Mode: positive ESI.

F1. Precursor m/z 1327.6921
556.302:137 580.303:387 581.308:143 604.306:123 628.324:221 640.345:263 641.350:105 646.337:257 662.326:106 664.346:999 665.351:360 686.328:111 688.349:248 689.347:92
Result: Tentative composition C62H109N2O24P2+. Another ion of the same compound would help confirm this. Some main peaks are unassigned, so the spectrum may be mixed. RT 5.6 min.

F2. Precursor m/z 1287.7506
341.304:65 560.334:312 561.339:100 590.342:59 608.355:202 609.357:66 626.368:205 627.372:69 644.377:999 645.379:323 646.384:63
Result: Tentative composition C58H117N2O24P2+. Another ion of the same compound would help confirm this. Some main peaks are unassigned, so the spectrum may be mixed. RT 6.2 min.

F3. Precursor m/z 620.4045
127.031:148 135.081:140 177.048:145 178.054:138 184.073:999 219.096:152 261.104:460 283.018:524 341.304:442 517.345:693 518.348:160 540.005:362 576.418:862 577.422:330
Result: Mass differences fit CO2 to 576.418. Fragments with one fitting formula: 135.081 C9H11O+. No formula scored well. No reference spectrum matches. RT 6.5 min.

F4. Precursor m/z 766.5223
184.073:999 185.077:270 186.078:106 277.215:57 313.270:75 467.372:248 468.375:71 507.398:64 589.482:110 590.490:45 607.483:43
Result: Tentatively the lipid PE 34:1;O3 (C39H76NO11P, [M+H]+). RT 6.8 min.
Peak formulas, by exact mass: 277.215 = C18H29O2+; 313.270 = C19H37O3+; 467.372 = C28H51O5+; 507.398 = C31H55O5+; 589.482 = C37H65O5+; 590.490 = C33H69NO5P+; 607.483 = C37H68O4P+

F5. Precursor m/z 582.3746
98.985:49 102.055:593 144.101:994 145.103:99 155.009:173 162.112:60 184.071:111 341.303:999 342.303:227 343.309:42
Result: Likely the lipid LPS 22:0 (C28H56NO9P, [M+H]+). RT 6.8 min.
Peak formulas, by exact mass: 98.985 = H4O4P+; 102.055 = C4H8NO2+; 144.101 = C7H14NO2+; 155.009 = C3H8O5P+; 162.112 = C7H16NO3+; 341.303 = C21H41O3+

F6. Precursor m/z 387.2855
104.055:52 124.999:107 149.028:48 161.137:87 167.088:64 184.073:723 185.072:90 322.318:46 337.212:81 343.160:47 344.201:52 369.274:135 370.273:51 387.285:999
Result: Mass differences fit H2O to 369.274. Ranked ion formulas (unconfirmed): C20H39N2O5+ (score 0.43, explains 47%). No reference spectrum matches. RT 6.8 min.

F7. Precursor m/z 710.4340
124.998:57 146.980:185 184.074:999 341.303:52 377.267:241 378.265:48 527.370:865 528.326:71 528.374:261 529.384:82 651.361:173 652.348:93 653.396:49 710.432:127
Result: Tentative composition C33H65N3O11P+. RT 7.1 min.
Peak formulas, by exact mass: 651.361 = C30H56N2O11P+; 652.348 = C29H55N3O11P+; 653.396 = C32H62O11P+; 710.432 = precursor
Structure candidates for C33H64N3O11P [M+H]+, most likely first: 34% CCCCCCCCCCCCCCCCC(=O)OCC(COP(=O)([O-])OCC[N+](C)(C)C)OC(=O)CNCCNC(=O)CCC(=O)O; 66% not listed

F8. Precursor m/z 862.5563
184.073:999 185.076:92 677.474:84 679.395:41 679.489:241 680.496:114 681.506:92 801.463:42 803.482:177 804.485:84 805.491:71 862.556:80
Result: Tentative composition C46H82NNaO10P+. Another ion of the same compound would help confirm this. RT 7.8 min.
Peak formulas, by exact mass: 803.482 = C43H73NaO10P+; 805.491 = C43H75NaO10P+; 862.556 = precursor

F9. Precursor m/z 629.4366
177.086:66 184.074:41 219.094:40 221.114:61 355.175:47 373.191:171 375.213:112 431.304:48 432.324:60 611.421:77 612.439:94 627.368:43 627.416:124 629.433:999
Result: Tentative composition C36H62NaO7+. RT 8.4 min.

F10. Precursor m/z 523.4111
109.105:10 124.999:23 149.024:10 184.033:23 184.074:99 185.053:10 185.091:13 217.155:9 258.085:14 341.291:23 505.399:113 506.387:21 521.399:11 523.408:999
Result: Mass differences fit NH3 to 506.387, H2O to 505.399. No formula scored well. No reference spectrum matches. RT 8.5 min.

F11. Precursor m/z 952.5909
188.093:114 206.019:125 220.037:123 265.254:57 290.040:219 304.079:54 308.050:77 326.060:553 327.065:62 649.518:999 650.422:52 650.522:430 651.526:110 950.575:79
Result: [M+H]+ of C51H86NO13P; a weak lead is CCC=CCC=CCC=CCC=CCC=CCC=CCCC(=O)OC(COC(=O)CCCCCCCC=CCCCCCCCC)COP(=O)(O)OCCNCC1(O)OCC(O)C(O)C1O or something close to it. RT 8.8 min.
Peak formulas, by exact mass: 206.019 = C6H9NO5P+; 265.254 = C18H33O+; 290.040 = C10H13NO7P+
Structure candidates for C51H86NO13P [M+H]+, most likely first: 37% CCC=CCC=CCC=CCC=CCC=CCC=CCCC(=O)OC(COC(=O)CCCCCCCC=CCCCCCCCC)COP(=O)(O)OCCNCC1(O)OCC(O)C(O)C1O; 10% CCC=CCC=CCC=CCC=CCC=CCC=CCCC(=O)OCC(COP(=O)(O)OCCNCC1(O)OCC(O)C(O)C1O)OC(=O)CCCCCCCC=CCCCCCCCC; 53% not listed

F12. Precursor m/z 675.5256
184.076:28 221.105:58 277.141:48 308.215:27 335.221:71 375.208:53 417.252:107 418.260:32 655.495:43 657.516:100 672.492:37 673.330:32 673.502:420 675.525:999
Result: Mass differences fit H2O to 657.516. No formula scored well. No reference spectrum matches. RT 9.0 min.

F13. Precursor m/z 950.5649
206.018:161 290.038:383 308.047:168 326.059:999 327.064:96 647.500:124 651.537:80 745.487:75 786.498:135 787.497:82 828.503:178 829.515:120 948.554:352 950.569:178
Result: C49H86NNaO13P+; most likely C49H86NO13P as [M+Na]+. No structure assigned. A better scan would help confirm this. RT 9.1 min.
Peak formulas, by exact mass: 206.018 = C4H10NNaO5P+; 290.038 = C8H14NNaO7P+; 950.569 = precursor
Structure candidates for C49H86NO13P [M+Na]+, most likely first: 13% CCCCCC=CCC=CCC=CCC=CCCCC(=O)OC(COC(=O)CCCCCCCC=CCCCCCCCC)COP(=O)(O)OCCNCC1(O)OCC(O)C(O)C1O (in silico); 87% not listed

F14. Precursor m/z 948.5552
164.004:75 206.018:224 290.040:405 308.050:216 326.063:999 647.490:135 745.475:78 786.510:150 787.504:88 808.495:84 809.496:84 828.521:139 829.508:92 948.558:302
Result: C49H84NNaO13P+; most likely C49H84NO13P as [M+Na]+. No structure assigned. Class: Glycerophospholipids. RT 9.1 min.
Peak formulas, by exact mass: 745.475 = C41H71NaO8P+; 948.558 = precursor
Structure candidates for C49H84NO13P [M+Na]+, most likely first: 27% CCC=CCC=CCC=CCC=CCC=CCC=CCCC(=O)OC(COC(=O)CCCCCCCCCCCCCCC)COP(=O)(O)OCCNCC1(O)OCC(O)C(O)C1O; 7% CCCCCC=CCC=CCC=CCC=CCCCC(=O)OC(COC(=O)CCCCCCCC=CCC=CCCCCC)COP(=O)(O)OCCNCC1(O)OCC(O)C(O)C1O; 66% not listed

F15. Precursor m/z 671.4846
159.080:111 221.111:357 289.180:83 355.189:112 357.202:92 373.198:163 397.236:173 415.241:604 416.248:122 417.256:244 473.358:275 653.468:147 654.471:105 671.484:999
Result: No formula scored well. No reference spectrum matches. RT 9.3 min.

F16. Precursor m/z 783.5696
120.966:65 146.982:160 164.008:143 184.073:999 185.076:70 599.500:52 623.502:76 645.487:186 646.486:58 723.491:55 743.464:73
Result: Tentative composition C42H82NNaO8P+. The selected precursor is its M+1 isotope peak. RT 9.5 min.

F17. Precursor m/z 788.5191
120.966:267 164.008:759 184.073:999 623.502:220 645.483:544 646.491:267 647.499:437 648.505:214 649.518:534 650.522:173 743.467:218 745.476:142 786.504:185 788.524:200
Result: Tentative composition C43H76NNaO8P+. RT 9.6 min.
Peak formulas, by exact mass: 164.008 = C2H8NNaO4P+; 745.476 = C41H71NaO8P+; 788.524 = precursor

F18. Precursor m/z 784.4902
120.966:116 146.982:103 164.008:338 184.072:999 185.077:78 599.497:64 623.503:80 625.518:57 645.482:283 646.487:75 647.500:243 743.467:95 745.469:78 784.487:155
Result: Tentative composition C43H72NNaO8P+. RT 9.7 min.
Peak formulas, by exact mass: 146.982 = C2H5NaO4P+; 164.008 = C2H8NNaO4P+; 647.500 = C41H68NaO4+; 743.467 = C43H68O8P+; 745.469 = C41H71NaO8P+; 784.487 = precursor

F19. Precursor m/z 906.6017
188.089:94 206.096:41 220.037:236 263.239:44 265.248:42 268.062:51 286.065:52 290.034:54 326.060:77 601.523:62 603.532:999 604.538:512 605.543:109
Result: [M+H]+ of C47H88NO13P; a weak lead is CCCCCC=CCC=CCCCCCCCC(=O)OC(COC(=O)CCCCCCCCCCCCCCCCC)COP(=O)(O)OCCNCC1(O)OCC(O)C(O)C1O or something close to it. Class: Glycerophospholipids. RT 9.7 min.
Peak formulas, by exact mass: 188.089 = C8H14NO4+; 206.096 = C15H12N+; 603.532 = C39H71O4+; 604.538 = C35H75NO4P+
Structure candidates for C47H88NO13P [M+H]+, most likely first: 24% CCCCCC=CCC=CCCCCCCCC(=O)OC(COC(=O)CCCCCCCCCCCCCCCCC)COP(=O)(O)OCCNCC1(O)OCC(O)C(O)C1O; 76% not listed

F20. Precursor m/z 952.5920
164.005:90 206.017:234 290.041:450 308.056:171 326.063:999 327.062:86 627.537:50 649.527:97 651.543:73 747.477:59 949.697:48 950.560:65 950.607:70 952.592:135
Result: C49H88NNaO13P+; most likely C49H88NO13P as [M+Na]+. No structure assigned. A better scan would help confirm this. RT 10.0 min.
Peak formulas, by exact mass: 206.017 = C4H10NNaO5P+; 952.592 = precursor

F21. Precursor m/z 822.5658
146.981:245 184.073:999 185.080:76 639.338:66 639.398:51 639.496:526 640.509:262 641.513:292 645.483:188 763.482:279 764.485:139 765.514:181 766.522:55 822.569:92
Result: Tentative composition C46H81NO9P+. RT 10.1 min.
Peak formulas, by exact mass: 185.080 = C9H13O4+; 639.398 = C35H60O8P+; 763.482 = C43H72O9P+; 822.569 = precursor

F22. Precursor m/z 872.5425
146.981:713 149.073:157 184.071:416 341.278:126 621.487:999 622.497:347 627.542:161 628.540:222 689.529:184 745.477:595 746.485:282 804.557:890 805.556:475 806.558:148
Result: Tentative composition C47H80NNaO10P+. Another ion of the same compound would help confirm this. RT 10.1 min.
Peak formulas, by exact mass: 146.981 = C2H5NaO4P+; 341.278 = C22H38NaO+

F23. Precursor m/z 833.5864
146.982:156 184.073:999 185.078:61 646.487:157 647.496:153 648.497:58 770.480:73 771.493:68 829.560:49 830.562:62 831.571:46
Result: Tentatively the lipid PC 40:7 (C48H82NO8P, [M+H]+). The selected precursor is its M+1 isotope peak. RT 10.4 min.

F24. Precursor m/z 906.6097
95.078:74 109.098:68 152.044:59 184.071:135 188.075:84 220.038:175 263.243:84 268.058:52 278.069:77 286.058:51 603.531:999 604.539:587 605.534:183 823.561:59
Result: [M+H]+ of C47H88NO13P; a weak lead is CCCCCC=CCC=CCCCCCCCC(=O)OC(COC(=O)CCCCCCCCCCCCCCCCC)COP(=O)(O)OCCNCC1(O)OCC(O)C(O)C1O or something close to it. A better scan would help confirm this. RT 10.4 min.
Peak formulas, by exact mass: 603.531 = C39H71O4+; 604.539 = C35H75NO4P+; 823.561 = C43H84O12P+
Structure candidates for C47H88NO13P [M+H]+, most likely first: 23% CCCCCC=CCC=CCCCCCCCC(=O)OC(COC(=O)CCCCCCCCCCCCCCCCC)COP(=O)(O)OCCNCC1(O)OCC(O)C(O)C1O; 77% not listed

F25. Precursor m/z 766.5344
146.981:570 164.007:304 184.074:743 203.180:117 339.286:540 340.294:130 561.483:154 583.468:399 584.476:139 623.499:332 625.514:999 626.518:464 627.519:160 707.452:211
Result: Tentative composition C43H77NO8P+. RT 10.8 min.
Peak formulas, by exact mass: 203.180 = C15H23+; 339.286 = C21H39O3+; 561.483 = C36H65O4+

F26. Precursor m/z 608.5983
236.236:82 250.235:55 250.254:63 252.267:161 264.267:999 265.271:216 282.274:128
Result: Tentatively the lipid Cer 39:1;O2 (C39H77NO3, [M+H]+). RT 11.0 min.
Peak formulas, by exact mass: 236.236 = C16H30N+; 250.254 = C17H32N+; 252.267 = C17H34N+; 264.267 = C18H34N+

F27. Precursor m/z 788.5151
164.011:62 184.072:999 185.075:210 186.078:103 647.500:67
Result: Tentative composition C43H76NNaO8P+. A better scan would help confirm this. RT 11.3 min.

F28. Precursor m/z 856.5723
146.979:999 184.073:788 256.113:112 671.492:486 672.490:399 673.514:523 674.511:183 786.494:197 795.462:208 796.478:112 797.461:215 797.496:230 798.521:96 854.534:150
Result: Mass differences fit C3H9N to 797.496. No formula scored well. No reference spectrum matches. RT 11.6 min.

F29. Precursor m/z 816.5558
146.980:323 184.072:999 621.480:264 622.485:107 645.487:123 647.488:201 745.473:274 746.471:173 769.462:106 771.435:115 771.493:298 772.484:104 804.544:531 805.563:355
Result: Tentative composition C47H79NO8P+. RT 11.6 min.
Peak formulas, by exact mass: 745.473 = C43H70O8P+; 746.471 = C42H69NO8P+; 771.493 = C45H72O8P+; 772.484 = C44H71NO8P+

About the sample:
Source given for the study: animalia
MS platform: maXis
Preparation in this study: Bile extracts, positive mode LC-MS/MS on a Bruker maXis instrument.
Material: bile
Method: positive mode LC-MS/MS, maXis
Dataset: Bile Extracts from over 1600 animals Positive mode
